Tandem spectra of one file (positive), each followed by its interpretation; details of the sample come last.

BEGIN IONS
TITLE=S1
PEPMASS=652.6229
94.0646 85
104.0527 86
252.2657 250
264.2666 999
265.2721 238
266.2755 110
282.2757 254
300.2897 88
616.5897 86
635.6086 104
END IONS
Tentative composition C41H82NO4+. Elutes at 10.5 min.

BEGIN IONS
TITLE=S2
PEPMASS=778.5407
101.0731 146
146.9807 148
184.0727 999
573.4896 130 C37H65O4+
595.4686 137 C32H68O7P+ (C12H9NO lost)
641.5327 120
719.4531 142
720.4645 119 C40H67NO8P+ (C4H10 lost)
774.6169 190
775.6045 135
END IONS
Tentatively the lipid PC 36:6 (C44H76NO8P, [M+H]+). This scan alone may not settle the call. Elutes at 13.0 min.

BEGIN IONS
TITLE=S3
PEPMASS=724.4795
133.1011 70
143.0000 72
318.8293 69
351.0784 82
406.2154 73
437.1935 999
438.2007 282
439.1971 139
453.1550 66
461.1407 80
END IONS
By mass alone: 133.1011 C10H13+. No confident formula. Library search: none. Elutes at 5.8 min.

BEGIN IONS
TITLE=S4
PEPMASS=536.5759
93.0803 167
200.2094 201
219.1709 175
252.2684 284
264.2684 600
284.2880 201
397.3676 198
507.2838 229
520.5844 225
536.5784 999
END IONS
Tentative composition C36H74NO+. Much of the strong signal is not assigned to this ion. Elutes at 9.3 min.

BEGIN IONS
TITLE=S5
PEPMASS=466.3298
84.0792 87
120.0821 95
155.0103 101 C3H8O5P+
294.3166 999 C20H40N+ (C3H9O6P lost)
295.3185 263
312.3235 336
392.2861 74
448.3156 80
463.3052 103
466.3300 84 C23H49NO6P+ precursor
END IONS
Tentatively the lipid LPE O-18:1 (C23H48NO6P, [M+H]+). This scan alone may not settle the call. Elutes at 7.7 min.

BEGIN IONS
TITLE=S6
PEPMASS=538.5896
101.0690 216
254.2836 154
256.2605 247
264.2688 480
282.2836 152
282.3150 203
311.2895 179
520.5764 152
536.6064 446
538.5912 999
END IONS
Tentative composition C36H76NO+. This scan alone may not settle the call. Much of the strong signal is not assigned to this ion. Elutes at 12.6 min.

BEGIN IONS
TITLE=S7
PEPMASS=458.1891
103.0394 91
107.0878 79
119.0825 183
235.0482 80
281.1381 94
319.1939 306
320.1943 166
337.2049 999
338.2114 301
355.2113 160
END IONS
By mass alone: 103.0394 C4H7O3+. No confident formula. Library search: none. Elutes at 5.9 min.

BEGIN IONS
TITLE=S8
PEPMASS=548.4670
104.1055 111
121.1033 68
184.0730 186
219.1737 649 C15H23O+
220.1789 94
265.1726 91
270.2798 885 C17H36NO+
271.2828 151
288.2879 79
548.4652 999 C34H62NO4+ precursor
END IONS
Tentative composition C34H62NO4+. Elutes at 8.3 min.

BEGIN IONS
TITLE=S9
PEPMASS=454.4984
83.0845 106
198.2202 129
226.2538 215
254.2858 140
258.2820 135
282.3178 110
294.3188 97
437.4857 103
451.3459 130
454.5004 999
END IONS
Tentative composition C30H64NO+. Elutes at 9.6 min.

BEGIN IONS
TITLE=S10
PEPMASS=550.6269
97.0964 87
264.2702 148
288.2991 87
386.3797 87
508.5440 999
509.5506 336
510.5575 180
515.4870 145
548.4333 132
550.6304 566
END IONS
Tentative composition C38H80N+. This scan alone may not settle the call. Much of the strong signal is not assigned to this ion. Elutes at 12.2 min.

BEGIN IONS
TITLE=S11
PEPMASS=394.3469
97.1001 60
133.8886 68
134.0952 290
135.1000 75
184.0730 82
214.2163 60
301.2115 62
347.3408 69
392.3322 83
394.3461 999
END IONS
No confident formula. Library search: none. Elutes at 10.9 min.

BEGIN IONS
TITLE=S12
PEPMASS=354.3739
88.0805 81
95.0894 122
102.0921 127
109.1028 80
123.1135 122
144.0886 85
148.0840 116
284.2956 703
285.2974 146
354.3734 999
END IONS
Likely formula C23H47NO ([M+H]+, ion C23H48NO+). Elutes at 10.4 min.

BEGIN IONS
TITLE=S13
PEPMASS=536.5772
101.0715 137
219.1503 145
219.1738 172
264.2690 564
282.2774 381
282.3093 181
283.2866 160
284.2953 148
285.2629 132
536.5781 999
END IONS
Tentative composition C36H74NO+. Elutes at 9.4 min.

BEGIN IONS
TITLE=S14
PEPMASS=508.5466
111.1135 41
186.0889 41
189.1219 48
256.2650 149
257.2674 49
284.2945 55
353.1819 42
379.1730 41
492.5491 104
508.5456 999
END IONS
Tentative formulas, best first: C34H70NO+ 0.26. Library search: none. Elutes at 9.2 min.

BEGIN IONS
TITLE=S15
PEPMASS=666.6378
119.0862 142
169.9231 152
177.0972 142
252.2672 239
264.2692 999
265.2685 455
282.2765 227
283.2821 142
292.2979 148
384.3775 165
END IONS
Likely the lipid Cer 42:1;O3 (C42H83NO4, [M+H]+). Elutes at 9.2 min.

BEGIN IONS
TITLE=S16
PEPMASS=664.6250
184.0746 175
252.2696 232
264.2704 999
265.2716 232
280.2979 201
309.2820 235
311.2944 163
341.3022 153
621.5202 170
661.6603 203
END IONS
Tentative composition C42H82NO4+. Elutes at 12.9 min.

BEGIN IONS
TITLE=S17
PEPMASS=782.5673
113.1393 82
146.9811 160
184.0731 999
185.1030 68
187.0798 67
213.1820 67
283.2584 66
641.5084 123 C41H70O3P+ (C3H11NO5 lost)
723.4919 131
782.5603 226
END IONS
Likely formula C44H80NO8P ([M+H]+, ion C44H81NO8P+). Elutes at 10.7 min.

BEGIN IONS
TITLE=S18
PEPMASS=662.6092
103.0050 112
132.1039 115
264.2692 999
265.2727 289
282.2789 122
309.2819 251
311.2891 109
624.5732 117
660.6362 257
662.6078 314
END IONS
Tentative composition C42H80NO4+. Elutes at 11.0 min.

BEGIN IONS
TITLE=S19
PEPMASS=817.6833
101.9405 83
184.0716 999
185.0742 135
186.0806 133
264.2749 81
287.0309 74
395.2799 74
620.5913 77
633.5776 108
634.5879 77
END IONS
Tentative composition C46H94N2O7P+. This scan alone may not settle the call. Elutes at 6.6 min.

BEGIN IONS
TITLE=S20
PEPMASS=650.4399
124.9991 53 C2H6O4P+
184.0732 999
185.0788 120
186.0907 49 C12H12NO+
231.0853 49
264.2715 47
321.2417 111 C20H33O3+
349.1833 57
349.2349 116
650.4476 91 C33H65NO9P+ precursor
END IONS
Likely the lipid PC 25:1;O (C33H64NO9P, [M+H]+). Elutes at 8.0 min.

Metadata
Study organism: Homo sapiens
MS platform: maXis
Sample metadata: material: fermented food; food sample: FF13
Title: CF Sputum vs. Food
Keywords: sputum
Repository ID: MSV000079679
